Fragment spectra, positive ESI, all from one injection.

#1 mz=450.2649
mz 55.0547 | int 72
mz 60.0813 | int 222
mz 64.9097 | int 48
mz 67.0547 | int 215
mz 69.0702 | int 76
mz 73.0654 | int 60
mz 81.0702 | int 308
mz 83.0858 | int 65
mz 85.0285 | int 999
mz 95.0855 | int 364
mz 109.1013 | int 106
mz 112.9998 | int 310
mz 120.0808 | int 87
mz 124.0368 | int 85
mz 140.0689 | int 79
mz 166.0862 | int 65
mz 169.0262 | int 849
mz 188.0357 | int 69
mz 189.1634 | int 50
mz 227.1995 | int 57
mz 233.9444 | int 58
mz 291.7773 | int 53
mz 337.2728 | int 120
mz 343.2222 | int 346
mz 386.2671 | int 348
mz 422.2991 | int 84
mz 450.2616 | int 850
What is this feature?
Low-mass fragments fit 120.0808 C8H10N+, 109.1013 C8H13+, 95.0855 C7H11+, 85.0285 C4H5O2+, 83.0858 C6H11+, 81.0702 C6H9+, 73.0654 C4H9O+, 69.0702 C5H9+, 67.0547 C5H7+, 60.0813 C3H10N+, 55.0547 C4H7+. Often a marker: 85.0285 (the acylcarnitine marker); isomers are possible. Eluted at 6.5 min.

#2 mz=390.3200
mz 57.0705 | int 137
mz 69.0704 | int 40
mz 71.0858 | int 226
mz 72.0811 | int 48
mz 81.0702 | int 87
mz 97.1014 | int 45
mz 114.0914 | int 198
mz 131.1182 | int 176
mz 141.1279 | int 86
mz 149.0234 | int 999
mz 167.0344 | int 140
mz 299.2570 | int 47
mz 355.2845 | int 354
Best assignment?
Ion C21H44NO5+, likely [M+NH4]+ of C21H40O5; structure open. Eluted at 6.5 min.

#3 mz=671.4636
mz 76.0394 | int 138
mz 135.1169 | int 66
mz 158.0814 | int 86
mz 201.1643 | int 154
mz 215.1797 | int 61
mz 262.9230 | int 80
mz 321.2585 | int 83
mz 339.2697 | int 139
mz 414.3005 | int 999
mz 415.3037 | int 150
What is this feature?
Low-mass fragments fit 158.0814 C7H12NO3+, 135.1169 C10H15+, 76.0394 C2H6NO2+. Eluted at 6.6 min.

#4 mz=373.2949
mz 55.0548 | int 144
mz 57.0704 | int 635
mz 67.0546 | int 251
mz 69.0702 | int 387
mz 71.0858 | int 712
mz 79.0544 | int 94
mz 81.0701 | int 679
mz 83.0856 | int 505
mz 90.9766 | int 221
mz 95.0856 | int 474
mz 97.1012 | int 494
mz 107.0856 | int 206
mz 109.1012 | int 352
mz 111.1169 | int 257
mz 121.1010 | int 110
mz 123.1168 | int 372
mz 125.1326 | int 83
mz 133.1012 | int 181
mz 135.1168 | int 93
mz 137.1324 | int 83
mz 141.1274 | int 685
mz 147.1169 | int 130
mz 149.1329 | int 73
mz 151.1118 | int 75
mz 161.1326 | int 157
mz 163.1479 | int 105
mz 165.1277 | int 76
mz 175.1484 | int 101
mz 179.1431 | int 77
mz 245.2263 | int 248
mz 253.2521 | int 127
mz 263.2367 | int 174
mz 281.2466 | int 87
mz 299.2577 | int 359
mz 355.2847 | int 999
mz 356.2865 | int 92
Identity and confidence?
Likely the lipid MG 18:1;O (C21H40O5, [M+H]+). (p = 0.88). Eluted at 6.6 min.
Peak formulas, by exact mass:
  355.2847 = C21H39O4+ (H2O lost)
  299.2577 = C18H35O3+ (C3H6O2 lost)
  281.2466 = C18H33O2+ (C3H8O3 lost)
  263.2367 = C18H31O+
  253.2521 = C17H33O+
  245.2263 = C18H29+
  179.1431 = C12H19O+
  175.1484 = C13H19+
  165.1277 = C11H17O+
  163.1479 = C12H19+
  161.1326 = C12H17+
  151.1118 = C10H15O+
  149.1329 = C11H17+
  147.1169 = C11H15+
  141.1274 = C9H17O+
  137.1324 = C10H17+
  135.1168 = C10H15+
  133.1012 = C10H13+
  125.1326 = C9H17+
  123.1168 = C9H15+
  121.1010 = C9H13+
  111.1169 = C8H15+
  109.1012 = C8H13+
  107.0856 = C8H11+
  97.1012 = C7H13+
  95.0856 = C7H11+
  83.0856 = C6H11+
  81.0701 = C6H9+
  79.0544 = C6H7+
  71.0858 = C5H11+
  69.0702 = C5H9+
  67.0546 = C5H7+
  57.0704 = C4H9+
  55.0548 = C4H7+

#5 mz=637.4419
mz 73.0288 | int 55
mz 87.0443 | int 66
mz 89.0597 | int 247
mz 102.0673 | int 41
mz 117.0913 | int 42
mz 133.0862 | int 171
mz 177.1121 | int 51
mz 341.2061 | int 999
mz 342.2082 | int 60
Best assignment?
Low-mass fragments fit 133.0862 C6H13O3+, 89.0597 C4H9O2+, 87.0443 C4H7O2+, 73.0288 C3H5O2+. Often a marker: 133.0862 (polyethylene glycol unit), 89.0597 (polyethylene glycol unit); isomers are possible. Formula candidates: C35H61N2O8+ (81% of fragment height). Eluted at 6.6 min.

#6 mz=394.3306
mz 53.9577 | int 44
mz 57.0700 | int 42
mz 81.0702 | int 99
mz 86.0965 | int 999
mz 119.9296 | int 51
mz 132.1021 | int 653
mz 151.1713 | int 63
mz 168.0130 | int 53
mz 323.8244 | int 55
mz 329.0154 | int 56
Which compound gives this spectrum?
Likely the lipid FA 18:2 amide of leucine (C24H43NO3, [M+H]+). (p = 0.76). Eluted at 6.7 min.
Peak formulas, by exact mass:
  132.1021 = C6H14NO2+
  86.0965 = C5H12N+
  81.0702 = C6H9+
  57.0700 = C4H9+

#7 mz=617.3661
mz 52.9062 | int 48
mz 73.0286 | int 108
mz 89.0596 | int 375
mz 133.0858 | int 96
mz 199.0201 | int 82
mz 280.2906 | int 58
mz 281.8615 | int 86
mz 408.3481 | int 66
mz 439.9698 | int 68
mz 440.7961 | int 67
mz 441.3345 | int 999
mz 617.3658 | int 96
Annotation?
Ion C33H54NaO9+, likely [M+Na]+ of C33H54O9; structure open. This ion alone may not settle the call. (p = 0.87). Eluted at 6.7 min.
Peak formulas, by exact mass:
  617.3658 = C33H54NaO9+ (precursor)
  441.3345 = C27H46NaO3+
  73.0286 = C3H5O2+

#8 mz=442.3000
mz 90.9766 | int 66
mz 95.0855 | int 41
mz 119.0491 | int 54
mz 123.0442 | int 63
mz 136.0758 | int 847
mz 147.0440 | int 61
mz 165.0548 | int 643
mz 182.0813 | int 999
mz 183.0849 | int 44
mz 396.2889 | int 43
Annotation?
Low-mass fragments fit 136.0758 C8H10NO+, 123.0442 C7H7O2+. Often a marker: 136.0758 (tyrosine immonium); isomers are possible. Eluted at 6.7 min.

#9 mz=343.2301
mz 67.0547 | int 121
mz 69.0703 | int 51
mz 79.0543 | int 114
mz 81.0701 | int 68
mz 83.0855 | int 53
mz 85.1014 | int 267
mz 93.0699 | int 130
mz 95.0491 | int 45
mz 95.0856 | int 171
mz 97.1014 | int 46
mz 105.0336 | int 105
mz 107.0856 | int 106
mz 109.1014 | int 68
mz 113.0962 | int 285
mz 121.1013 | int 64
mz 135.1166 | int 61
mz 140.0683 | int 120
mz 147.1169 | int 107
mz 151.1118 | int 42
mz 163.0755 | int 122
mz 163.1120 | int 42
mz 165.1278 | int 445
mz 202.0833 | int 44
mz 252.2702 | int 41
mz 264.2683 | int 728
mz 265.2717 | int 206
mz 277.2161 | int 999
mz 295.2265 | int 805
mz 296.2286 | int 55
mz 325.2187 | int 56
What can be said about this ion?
Losses from the precursor: CH4S to 295.2265. Low-mass fragments fit 165.1278 C11H17O+, 135.1166 C10H15+, 121.1013 C9H13+, 113.0962 C7H13O+, 109.1014 C8H13+, 107.0856 C8H11+, 95.0856 C7H11+, 93.0699 C7H9+, 85.1014 C6H13+, 83.0855 C6H11+, 81.0701 C6H9+, 79.0543 C6H7+, 69.0703 C5H9+, 67.0547 C5H7+. Eluted at 6.7 min.

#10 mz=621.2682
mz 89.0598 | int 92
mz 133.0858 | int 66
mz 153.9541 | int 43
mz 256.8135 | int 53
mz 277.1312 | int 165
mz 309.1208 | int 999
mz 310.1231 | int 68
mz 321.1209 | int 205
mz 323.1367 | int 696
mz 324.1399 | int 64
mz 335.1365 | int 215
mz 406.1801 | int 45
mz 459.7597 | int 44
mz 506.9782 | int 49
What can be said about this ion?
Ion C34H38N4NaO6+, likely [M+Na]+ of C34H38N4O6; structure open. (p = 0.70). Eluted at 6.8 min.
Peak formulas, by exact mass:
  406.1801 = C28H24NO2+
  323.1367 = C17H20N2NaO3+
  321.1209 = C17H18N2NaO3+
  309.1208 = C16H18N2NaO3+
  277.1312 = C16H18N2NaO+

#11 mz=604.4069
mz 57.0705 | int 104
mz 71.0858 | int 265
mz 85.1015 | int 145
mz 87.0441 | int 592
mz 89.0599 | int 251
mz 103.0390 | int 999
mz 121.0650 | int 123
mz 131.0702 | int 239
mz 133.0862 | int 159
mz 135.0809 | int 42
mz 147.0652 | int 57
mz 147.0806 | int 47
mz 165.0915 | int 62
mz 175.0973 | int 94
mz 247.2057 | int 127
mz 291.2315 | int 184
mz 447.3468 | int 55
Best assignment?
[M+NH4]+ of C31H54O10; a weak lead is CCCCCCCCCc1ccc(OCCOCCOCCOCCOCCOCCOCCOCC(=O)O)cc1 or something close to it. Class: Phenol ethers. (p = 0.52). Eluted at 6.8 min.
Peak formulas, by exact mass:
  447.3468 = C28H47O4+
  291.2315 = C19H31O2+
  247.2057 = C17H27O+
  175.0973 = C8H15O4+
  165.0915 = C10H13O2+
  147.0806 = C10H11O+
  147.0652 = C6H11O4+
  135.0809 = C9H11O+
  133.0862 = C6H13O3+
  131.0702 = C6H11O3+
  121.0650 = C8H9O+
  103.0390 = C4H7O3+
  89.0599 = C4H9O2+
  87.0441 = C4H7O2+
  85.1015 = C6H13+
  71.0858 = C5H11+
  57.0705 = C4H9+
Chance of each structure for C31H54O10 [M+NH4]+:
  CCCCCCCCCc1ccc(OCCOCCOCCOCCOCCOCCOCCOCC(=O)O)cc1 0.39
  CCC(C)CCC(CC)c1ccc(OCCOCCOCCOCCOCCOCCOCCOCC(=O)O)cc1 0.05
  CCCCCCC(C)(C)c1ccc(OCCOCCOCCOCCOCCOCCOCCOCC(=O)O)cc1 (in silico) 0.03
  something else 0.53

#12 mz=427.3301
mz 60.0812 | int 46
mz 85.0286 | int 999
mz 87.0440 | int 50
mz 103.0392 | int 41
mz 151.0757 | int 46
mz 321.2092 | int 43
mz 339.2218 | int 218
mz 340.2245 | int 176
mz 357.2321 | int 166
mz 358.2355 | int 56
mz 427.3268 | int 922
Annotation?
Low-mass fragments fit 87.0440 C4H7O2+, 85.0286 C4H5O2+. Often a marker: 85.0286 (the acylcarnitine marker); isomers are possible. Formula candidates: C27H43N2O2+ (42% of fragment height). Eluted at 6.8 min.

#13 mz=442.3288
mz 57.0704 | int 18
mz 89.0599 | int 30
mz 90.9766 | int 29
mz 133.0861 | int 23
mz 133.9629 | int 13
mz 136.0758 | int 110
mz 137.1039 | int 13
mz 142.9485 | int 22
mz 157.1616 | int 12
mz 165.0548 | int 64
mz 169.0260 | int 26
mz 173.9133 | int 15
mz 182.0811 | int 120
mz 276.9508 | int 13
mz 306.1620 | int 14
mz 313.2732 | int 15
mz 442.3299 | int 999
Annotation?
Ion C26H45NNaO3+, likely [M+Na]+ of C26H45NO3; structure open. This ion alone may not settle the call. (p = 0.88). Eluted at 6.8 min.
Peak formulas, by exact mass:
  442.3299 = C26H45NNaO3+ (precursor)
  313.2732 = C19H37O3+
  182.0811 = C9H12NO3+
  165.0548 = C9H9O3+
  136.0758 = C8H10NO+
  57.0704 = C4H9+

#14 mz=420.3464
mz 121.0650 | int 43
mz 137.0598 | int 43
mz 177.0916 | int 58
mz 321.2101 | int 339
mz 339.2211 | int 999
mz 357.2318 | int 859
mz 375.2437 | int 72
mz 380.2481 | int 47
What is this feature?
Ion formula C26H46NO3+; adduct and structure open. This scan alone may not settle the call. Much of the strong signal is not assigned to this ion. Eluted at 6.8 min.

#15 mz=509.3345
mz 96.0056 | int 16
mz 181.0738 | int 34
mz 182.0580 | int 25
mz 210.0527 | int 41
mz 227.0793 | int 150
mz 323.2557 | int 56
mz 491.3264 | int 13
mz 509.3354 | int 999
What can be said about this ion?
Best ion formula, uncertain: C29H46N2NaO4+. Class: Carboxylic acids and derivatives. (p = 0.87). Eluted at 6.8 min.
Peak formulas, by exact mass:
  509.3354 = C29H46N2NaO4+ (precursor)
  491.3264 = C29H44N2NaO3+ (H2O lost)
  323.2557 = C18H36NaO3+
  227.0793 = C11H12N2NaO2+
  210.0527 = C11H9NNaO2+
  182.0580 = C10H9NNaO+
  181.0738 = C10H10N2Na+
  96.0056 = C2H3NNaO2+

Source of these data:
Sample origin: Homo sapiens
Acquired on: Q Exactive
Study design: Human stool samples from people with inflammatory bowel disease were analysed by untargeted LC-MS/MS in positive mode. The set includes solvent blanks, washes, standard mixes and a QC.
Preparation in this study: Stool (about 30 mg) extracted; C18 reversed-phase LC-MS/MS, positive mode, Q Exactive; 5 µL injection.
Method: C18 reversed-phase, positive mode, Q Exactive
Material: feces
Clinical group: inflammatory bowel disease
Project: SEED - Hyperbaric
Accession: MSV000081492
